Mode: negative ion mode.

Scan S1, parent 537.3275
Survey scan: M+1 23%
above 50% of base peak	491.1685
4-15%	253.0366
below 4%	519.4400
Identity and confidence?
Tentative composition C26H49O11-. This scan alone may not settle the call. Much of the strong signal is not assigned to this ion. It comes off at 5389 s. Energy setting: 35.

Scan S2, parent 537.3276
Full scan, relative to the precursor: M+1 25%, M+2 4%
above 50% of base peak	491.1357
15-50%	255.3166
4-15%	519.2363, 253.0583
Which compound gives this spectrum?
Tentative composition C26H49O11-. This scan alone may not settle the call. Much of the strong signal is not assigned to this ion. It comes off at 5384 s. Energy setting: 35.

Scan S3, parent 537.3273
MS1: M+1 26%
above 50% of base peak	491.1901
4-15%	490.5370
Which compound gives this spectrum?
Tentative composition C26H49O11-. This scan alone may not settle the call. Much of the strong signal is not assigned to this ion. It comes off at 5386 s. Energy setting: 35.

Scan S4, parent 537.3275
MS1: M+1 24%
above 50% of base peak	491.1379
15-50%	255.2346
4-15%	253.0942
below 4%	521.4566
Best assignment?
Tentative composition C26H49O11-. Much of the strong signal is not assigned to this ion. It comes off at 5397 s. Energy setting: 35.

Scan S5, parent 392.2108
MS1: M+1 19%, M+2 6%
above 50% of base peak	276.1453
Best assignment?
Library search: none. Tentative formulas, best first: C18H34NO6S- (score 0.37, explains 69%). It comes off at 5389 s. Energy setting: 35.

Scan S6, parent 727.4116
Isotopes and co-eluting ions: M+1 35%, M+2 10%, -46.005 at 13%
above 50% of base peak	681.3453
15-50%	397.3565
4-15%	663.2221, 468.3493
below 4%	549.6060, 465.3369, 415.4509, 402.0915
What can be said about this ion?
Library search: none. Tentative formulas, best first: C47H55N2O5- (score 0.32, explains 56%). It comes off at 5439 s. Energy setting: 35.

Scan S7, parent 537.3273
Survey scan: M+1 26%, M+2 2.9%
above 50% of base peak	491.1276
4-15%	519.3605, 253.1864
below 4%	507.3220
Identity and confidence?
Tentative composition C26H49O11-. This scan alone may not settle the call. Much of the strong signal is not assigned to this ion. It comes off at 5394 s. Energy setting: 35.

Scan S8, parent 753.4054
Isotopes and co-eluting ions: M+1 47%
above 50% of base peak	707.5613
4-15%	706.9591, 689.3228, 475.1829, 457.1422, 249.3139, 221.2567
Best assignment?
Tentative composition C39H61O14-. Much of the strong signal is not assigned to this ion. It comes off at 5407 s. Energy setting: 35.

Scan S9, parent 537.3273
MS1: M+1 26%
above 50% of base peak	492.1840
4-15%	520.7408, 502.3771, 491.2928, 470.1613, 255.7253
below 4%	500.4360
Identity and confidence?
Tentative composition C26H49O11-. This scan alone may not settle the call. Much of the strong signal is not assigned to this ion. It comes off at 5387 s. Energy setting: 35.

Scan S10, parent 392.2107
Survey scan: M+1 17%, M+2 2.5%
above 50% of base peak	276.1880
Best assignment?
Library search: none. Tentative formulas, best first: C20H31N3O3P- (score 0.75, explains 83%). Top candidate: [M-H]- of C20H32N3O3P. It comes off at 5392 s. Energy setting: 35.

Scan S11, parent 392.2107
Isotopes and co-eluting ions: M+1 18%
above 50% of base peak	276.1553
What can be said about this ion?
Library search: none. Tentative formulas, best first: C18H34NO6S- (score 0.20, explains 69%). It comes off at 5397 s. Energy setting: 35.

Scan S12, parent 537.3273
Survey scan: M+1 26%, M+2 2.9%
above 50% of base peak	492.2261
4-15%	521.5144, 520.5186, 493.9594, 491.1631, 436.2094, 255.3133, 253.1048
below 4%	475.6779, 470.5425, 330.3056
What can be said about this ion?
Tentative composition C26H49O11-. This scan alone may not settle the call. Much of the strong signal is not assigned to this ion. It comes off at 5395 s. Energy setting: 35.

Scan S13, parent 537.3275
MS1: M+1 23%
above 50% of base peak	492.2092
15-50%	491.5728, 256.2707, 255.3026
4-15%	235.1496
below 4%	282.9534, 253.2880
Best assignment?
Tentative composition C26H49O11-. This scan alone may not settle the call. Much of the strong signal is not assigned to this ion. It comes off at 5390 s. Energy setting: 35.

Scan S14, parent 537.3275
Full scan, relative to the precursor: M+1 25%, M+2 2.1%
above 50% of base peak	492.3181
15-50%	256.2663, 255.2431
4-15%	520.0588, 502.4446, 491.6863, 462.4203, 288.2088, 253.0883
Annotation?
Tentative composition C26H49O11-. This scan alone may not settle the call. Much of the strong signal is not assigned to this ion. It comes off at 5392 s. Energy setting: 35.

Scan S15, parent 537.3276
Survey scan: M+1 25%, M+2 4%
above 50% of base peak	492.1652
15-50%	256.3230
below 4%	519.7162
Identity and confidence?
Tentative composition C26H49O11-. This scan alone may not settle the call. Much of the strong signal is not assigned to this ion. It comes off at 5385 s. Energy setting: 35.

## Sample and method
Listed for the study as a whole: Petroselinum crispum, blank sample
MS platform: LTQ-FT (Thermo Fisher Scientific)
Run details: tissue: shoot; cultivar: Paramount; treatment: cultivation shelf grown
Study: LC-MS analysis of parsley
